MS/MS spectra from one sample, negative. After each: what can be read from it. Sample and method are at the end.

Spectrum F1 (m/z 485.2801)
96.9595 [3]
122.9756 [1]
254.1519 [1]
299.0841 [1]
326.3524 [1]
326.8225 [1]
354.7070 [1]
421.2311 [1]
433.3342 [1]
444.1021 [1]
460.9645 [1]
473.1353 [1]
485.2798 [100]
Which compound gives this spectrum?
Formula candidates: C22H45O9S- (score 0.13, explains 33%). Retention 12.5 min. Collision energy 15.

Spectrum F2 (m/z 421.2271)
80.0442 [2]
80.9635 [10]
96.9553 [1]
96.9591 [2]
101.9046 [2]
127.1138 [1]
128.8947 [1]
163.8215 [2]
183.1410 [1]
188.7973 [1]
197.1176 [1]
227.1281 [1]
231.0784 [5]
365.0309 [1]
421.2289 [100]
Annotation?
The ion is C20H37O7S-. Retention 12.3 min. Collision energy 15.

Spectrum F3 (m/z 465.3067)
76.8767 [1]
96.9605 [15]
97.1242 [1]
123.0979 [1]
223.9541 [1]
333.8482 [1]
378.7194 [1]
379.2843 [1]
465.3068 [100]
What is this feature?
[M-H]- of C27H46O4S; a weak lead is cholesterol sulfate, CC(C)CCCC(C)C1CCC2C3CC=C4CC(OS(=O)(=O)O)CCC4(C)C3CCC12C or something close to it. Retention 12.8 min. Collision energy 15.
Peak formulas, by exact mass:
- 465.3068 C27H45O4S- (precursor)
- 379.2843 C23H39O4- (loss of C4H6S)
- 96.9605 HO4S-
Possible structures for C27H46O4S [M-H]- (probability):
- cholesterol sulfate, CC(C)CCCC(C)C1CCC2C3CC=C4CC(OS(=O)(=O)O)CCC4(C)C3CCC12C 33%
- something else 67%

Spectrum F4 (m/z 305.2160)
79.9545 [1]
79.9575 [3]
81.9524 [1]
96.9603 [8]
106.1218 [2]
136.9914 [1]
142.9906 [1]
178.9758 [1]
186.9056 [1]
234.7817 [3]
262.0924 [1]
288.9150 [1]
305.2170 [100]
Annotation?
The ion is C16H33O3S-. This scan alone may not settle the call. Retention 12.6 min. Collision energy 15.

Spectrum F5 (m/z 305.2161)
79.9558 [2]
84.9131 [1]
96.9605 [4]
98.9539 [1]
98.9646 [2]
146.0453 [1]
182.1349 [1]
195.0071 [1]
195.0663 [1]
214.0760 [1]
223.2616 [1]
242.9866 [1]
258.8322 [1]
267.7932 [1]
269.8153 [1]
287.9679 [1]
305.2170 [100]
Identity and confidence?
The ion is C16H33O3S-. This scan alone may not settle the call. Retention 12.7 min. Collision energy 15.

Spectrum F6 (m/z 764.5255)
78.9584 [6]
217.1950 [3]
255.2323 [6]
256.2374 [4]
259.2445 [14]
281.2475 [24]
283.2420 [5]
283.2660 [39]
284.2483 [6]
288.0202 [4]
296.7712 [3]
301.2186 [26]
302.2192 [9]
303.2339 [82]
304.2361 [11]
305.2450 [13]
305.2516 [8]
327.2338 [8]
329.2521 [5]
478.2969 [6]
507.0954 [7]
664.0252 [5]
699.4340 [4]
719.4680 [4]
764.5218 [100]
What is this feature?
Likely formula C43H76NO8P ([M-H]-, ion C43H75NO8P-). Likely class: Glycerophospholipids. Retention 12.1 min. Collision energy 15.
Peak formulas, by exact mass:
- 764.5218 C43H75NO8P- (precursor)
- 719.4680 C41H68O8P- (loss of C2H7N)
- 327.2338 C22H31O2-
- 303.2339 C20H31O2-
- 301.2186 C20H29O2-
- 259.2445 C19H31-
- 255.2323 C16H31O2-
- 78.9584 O3P-

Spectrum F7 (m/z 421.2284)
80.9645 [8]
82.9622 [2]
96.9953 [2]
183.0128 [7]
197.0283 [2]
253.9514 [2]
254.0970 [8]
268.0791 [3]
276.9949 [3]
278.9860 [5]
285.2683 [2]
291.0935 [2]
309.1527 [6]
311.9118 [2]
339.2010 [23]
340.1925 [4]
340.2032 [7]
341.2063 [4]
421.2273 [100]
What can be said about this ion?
Tentatively Docusate, CCCCC(CC)COC(=O)CC(C(=O)OCC(CC)CCCC)S(=O)(=O)O (C20H38O7S, [M-H]-). This scan alone may not settle the call. Retention 12.9 min. Collision energy 15.
Peak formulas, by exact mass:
- 421.2273 C20H37O7S- (precursor)
- 339.2010 C19H31O3S- (loss of CH6O4)
- 309.1527 C17H25O3S- (loss of C3H12O4)
- 197.0283 C9H9O3S-
- 183.0128 C8H7O3S-
- 80.9645 HO3S-
Possible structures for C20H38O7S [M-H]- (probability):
- Docusate, CCCCC(CC)COC(=O)CC(C(=O)OCC(CC)CCCC)S(=O)(=O)O 52%
- 1,4-dioctoxy-1,4-dioxobutane-2-sulfonic acid, CCCCCCCCOC(=O)CC(C(=O)OCCCCCCCC)S(=O)(=O)O 7%
- 1,4-di(octan-3-yloxy)-1,4-dioxobutane-2-sulfonic acid, CCCCCC(CC)OC(=O)CC(C(=O)OC(CC)CCCCC)S(=O)(=O)O 3%
- 1,4-di(octan-2-yloxy)-1,4-dioxobutane-2-sulfonic acid, CCCCCCC(C)OC(=O)CC(C(=O)OC(C)CCCCCC)S(=O)(=O)O 3%
- something else 35%

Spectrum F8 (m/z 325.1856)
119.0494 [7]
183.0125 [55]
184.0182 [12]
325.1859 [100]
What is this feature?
[M-H]- of C18H30O3S; a weak lead is 4-dodecan-6-ylbenzenesulfonic acid, CCCCCCC(CCCCC)c1ccc(S(=O)(=O)O)cc1 or something close to it. Likely class: Benzene and substituted derivatives. This scan alone may not settle the call. Retention 12.9 min. Collision energy 15.
Peak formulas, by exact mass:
- 325.1859 C18H29O3S- (precursor)
- 183.0125 C8H7O3S- (loss of C10H22)
Possible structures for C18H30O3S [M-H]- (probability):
- 4-dodecan-3-ylbenzenesulfonic acid, CCCCCCCCCC(CC)c1ccc(S(=O)(=O)O)cc1 30%
- 4-dodecan-2-ylbenzenesulfonic acid, CCCCCCCCCCC(C)c1ccc(S(=O)(=O)O)cc1 8%
- 4-dodecan-6-ylbenzenesulfonic acid, CCCCCCC(CCCCC)c1ccc(S(=O)(=O)O)cc1 3%
- 4-(4,6,8-trimethylnonan-3-yl)benzenesulfonic acid, CCC(c1ccc(S(=O)(=O)O)cc1)C(C)CC(C)CC(C)C 3%
- something else 56%

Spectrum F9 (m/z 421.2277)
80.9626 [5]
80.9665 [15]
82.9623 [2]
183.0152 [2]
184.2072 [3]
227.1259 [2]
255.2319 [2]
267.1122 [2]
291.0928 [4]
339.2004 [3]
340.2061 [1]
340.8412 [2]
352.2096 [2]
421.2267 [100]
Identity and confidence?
Ion formula probably C20H37O7S-. This scan alone may not settle the call. Retention 12.7 min. Collision energy 15.

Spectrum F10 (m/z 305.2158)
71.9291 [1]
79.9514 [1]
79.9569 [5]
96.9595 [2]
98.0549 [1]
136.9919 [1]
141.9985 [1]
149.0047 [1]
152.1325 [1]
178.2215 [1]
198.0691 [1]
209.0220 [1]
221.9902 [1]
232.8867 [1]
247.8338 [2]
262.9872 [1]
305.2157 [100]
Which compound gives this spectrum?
Ion formula probably C16H33O3S-. Retention 12.5 min. Collision energy 15.

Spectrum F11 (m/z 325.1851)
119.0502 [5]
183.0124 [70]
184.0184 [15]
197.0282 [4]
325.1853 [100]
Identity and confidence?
[M-H]- of C18H30O3S; a weak lead is 4-dodecan-6-ylbenzenesulfonic acid, CCCCCCC(CCCCC)c1ccc(S(=O)(=O)O)cc1 or something close to it. Retention 12.2 min. Collision energy 15.
Peak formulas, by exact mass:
- 325.1853 C18H29O3S- (precursor)
- 197.0282 C9H9O3S- (loss of C9H20)
- 183.0124 C8H7O3S- (loss of C10H22)
- 119.0502 C8H7O-
Possible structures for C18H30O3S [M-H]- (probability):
- 4-dodecan-3-ylbenzenesulfonic acid, CCCCCCCCCC(CC)c1ccc(S(=O)(=O)O)cc1 30%
- 4-dodecan-2-ylbenzenesulfonic acid, CCCCCCCCCCC(C)c1ccc(S(=O)(=O)O)cc1 9%
- 4-dodecan-6-ylbenzenesulfonic acid, CCCCCCC(CCCCC)c1ccc(S(=O)(=O)O)cc1 3%
- 4-(4,6,8-trimethylnonan-3-yl)benzenesulfonic acid, CCC(c1ccc(S(=O)(=O)O)cc1)C(C)CC(C)CC(C)C 3%
- something else 55%

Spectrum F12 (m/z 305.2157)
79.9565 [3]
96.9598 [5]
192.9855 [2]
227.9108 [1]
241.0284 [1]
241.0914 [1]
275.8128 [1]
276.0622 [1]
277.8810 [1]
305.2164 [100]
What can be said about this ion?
Ion formula probably C16H33O3S-. Retention 12.3 min. Collision energy 15.

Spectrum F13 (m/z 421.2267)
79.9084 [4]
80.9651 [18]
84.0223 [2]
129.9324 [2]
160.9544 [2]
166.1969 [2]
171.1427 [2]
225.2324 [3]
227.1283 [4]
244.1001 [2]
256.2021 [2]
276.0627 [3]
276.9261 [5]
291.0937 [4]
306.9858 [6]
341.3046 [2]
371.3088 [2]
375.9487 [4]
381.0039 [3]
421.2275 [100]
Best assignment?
[M-H]- of C20H38O7S; a weak lead is Docusate, CCCCC(CC)COC(=O)CC(C(=O)OCC(CC)CCCC)S(=O)(=O)O or something close to it. Retention 12.5 min. Collision energy 15.

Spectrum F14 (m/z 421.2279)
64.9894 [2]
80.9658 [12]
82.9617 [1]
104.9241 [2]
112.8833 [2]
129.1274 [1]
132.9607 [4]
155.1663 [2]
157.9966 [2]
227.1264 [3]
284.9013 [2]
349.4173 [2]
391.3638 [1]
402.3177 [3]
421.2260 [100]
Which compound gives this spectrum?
[M-H]- of C20H38O7S; a weak lead is Docusate, CCCCC(CC)COC(=O)CC(C(=O)OCC(CC)CCCC)S(=O)(=O)O or something close to it. Retention 12.2 min. Collision energy 15.

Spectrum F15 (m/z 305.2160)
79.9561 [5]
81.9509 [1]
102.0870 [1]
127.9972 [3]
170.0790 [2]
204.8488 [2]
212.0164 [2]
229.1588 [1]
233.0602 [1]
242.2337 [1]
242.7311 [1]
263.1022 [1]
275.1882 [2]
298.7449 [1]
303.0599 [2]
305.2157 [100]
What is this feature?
Ion formula probably C16H33O3S-. Retention 12.2 min. Collision energy 15.

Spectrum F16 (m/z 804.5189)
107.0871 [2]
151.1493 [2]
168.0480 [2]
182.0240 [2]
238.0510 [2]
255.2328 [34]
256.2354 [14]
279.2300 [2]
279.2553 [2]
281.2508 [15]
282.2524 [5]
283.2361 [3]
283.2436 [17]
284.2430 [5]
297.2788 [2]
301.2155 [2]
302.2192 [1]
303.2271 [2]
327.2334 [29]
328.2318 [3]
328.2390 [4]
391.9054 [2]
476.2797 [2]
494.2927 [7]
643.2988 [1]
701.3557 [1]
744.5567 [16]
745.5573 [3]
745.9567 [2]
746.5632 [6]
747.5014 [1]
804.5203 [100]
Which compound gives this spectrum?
No annotation. Retention 12.7 min. Collision energy 15.

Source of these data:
Mass spectrometer: Waters SYNAPT G2-S
